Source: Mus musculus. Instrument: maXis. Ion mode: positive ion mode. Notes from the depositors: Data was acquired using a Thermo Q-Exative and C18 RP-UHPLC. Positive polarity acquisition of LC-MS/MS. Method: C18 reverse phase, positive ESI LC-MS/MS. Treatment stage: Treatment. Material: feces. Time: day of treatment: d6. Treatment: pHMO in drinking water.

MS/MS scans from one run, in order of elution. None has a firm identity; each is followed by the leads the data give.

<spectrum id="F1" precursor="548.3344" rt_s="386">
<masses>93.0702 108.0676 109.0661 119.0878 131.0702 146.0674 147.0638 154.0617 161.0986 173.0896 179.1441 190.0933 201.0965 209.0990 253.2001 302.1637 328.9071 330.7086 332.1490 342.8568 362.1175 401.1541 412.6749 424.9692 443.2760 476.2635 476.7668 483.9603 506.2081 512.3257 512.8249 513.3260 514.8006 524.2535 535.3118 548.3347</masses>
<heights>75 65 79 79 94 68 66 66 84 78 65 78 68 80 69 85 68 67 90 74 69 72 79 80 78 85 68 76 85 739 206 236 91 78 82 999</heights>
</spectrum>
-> By mass alone: 109.0661 C7H9O+, 93.0702 C7H9+.

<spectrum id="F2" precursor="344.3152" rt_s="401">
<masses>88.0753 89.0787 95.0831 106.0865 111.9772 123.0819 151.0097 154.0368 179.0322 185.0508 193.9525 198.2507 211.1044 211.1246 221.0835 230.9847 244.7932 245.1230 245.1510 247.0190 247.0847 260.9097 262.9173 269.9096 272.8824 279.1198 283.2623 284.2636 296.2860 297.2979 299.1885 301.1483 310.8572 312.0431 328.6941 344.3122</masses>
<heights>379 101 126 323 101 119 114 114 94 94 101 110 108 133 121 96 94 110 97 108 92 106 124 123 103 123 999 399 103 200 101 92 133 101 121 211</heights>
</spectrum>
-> Best ion formula, uncertain: C20H42NO3+. Much of the strong signal is not assigned to this ion.

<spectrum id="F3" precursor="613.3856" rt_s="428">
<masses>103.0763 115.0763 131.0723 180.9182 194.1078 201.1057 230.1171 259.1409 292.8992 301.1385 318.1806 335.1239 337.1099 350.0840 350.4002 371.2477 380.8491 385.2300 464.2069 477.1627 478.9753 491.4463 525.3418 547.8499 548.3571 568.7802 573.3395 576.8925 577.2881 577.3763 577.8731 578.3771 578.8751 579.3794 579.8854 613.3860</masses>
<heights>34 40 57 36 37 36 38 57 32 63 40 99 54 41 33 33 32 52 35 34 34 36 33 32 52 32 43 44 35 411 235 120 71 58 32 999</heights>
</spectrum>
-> By mass alone: 115.0763 C6H11O2+, 103.0763 C5H11O2+.

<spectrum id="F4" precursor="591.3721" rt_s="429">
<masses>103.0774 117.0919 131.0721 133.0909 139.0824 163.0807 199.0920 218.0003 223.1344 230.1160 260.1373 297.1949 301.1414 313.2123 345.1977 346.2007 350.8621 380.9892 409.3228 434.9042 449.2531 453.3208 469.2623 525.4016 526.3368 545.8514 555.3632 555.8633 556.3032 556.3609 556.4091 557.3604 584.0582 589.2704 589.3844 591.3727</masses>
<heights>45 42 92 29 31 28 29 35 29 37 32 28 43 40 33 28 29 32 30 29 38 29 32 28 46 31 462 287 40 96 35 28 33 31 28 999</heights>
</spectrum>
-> By mass alone: 117.0919 C6H13O2+.

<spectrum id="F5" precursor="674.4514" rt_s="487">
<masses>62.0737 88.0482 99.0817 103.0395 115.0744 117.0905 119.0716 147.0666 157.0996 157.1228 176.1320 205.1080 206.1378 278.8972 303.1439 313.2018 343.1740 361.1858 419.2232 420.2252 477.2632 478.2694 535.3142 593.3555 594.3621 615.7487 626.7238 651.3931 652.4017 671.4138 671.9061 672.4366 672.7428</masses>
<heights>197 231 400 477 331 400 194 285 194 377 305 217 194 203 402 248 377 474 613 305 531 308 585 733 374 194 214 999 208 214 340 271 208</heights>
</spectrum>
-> By mass alone: 103.0395 C4H7O3+, 99.0817 C6H11O+.

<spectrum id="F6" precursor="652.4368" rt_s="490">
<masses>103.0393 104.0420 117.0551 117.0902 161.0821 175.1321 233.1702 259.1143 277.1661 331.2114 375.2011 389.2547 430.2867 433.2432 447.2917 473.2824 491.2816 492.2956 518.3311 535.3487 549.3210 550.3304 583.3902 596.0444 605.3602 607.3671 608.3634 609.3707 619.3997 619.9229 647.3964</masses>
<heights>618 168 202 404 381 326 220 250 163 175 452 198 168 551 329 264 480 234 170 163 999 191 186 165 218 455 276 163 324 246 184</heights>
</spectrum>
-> By mass alone: 117.0551 C5H9O3+, 103.0393 C4H7O3+.

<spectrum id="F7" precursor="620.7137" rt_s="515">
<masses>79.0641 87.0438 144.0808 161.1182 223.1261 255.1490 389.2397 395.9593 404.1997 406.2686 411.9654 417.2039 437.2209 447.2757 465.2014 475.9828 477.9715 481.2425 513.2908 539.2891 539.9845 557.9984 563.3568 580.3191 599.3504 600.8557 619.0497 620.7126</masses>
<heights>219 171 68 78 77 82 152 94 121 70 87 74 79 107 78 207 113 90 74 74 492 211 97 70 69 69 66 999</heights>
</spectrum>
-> By mass alone: 144.0808 C10H10N+, 87.0438 C4H7O2+.

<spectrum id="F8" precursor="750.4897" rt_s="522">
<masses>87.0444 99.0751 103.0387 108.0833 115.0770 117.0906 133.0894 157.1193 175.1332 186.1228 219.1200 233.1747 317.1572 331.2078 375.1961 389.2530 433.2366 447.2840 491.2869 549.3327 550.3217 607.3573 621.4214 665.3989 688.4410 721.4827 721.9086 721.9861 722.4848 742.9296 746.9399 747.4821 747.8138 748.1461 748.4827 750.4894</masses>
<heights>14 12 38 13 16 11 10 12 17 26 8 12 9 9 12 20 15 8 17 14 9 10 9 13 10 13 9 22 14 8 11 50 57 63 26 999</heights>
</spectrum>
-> By mass alone: 103.0387 C4H7O3+, 87.0444 C4H7O2+.

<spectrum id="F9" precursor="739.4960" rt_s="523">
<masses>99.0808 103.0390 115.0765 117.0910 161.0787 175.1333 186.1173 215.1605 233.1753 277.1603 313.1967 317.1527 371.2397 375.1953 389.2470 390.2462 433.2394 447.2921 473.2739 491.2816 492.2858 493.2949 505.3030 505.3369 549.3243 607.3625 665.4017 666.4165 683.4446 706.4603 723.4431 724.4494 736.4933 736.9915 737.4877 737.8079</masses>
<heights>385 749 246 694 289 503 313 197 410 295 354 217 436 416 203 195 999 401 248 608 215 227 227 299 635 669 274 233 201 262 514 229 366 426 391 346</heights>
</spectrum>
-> By mass alone: 115.0765 C6H11O2+, 103.0390 C4H7O3+.

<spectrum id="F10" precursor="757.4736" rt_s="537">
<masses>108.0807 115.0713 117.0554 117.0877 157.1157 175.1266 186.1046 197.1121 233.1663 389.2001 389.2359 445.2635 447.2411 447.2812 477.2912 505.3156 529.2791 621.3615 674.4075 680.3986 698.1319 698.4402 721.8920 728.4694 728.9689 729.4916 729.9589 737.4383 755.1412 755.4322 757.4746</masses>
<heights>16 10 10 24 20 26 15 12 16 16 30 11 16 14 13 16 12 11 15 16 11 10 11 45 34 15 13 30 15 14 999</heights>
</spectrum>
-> By mass alone: 117.0554 C5H9O3+, 108.0807 C7H10N+.
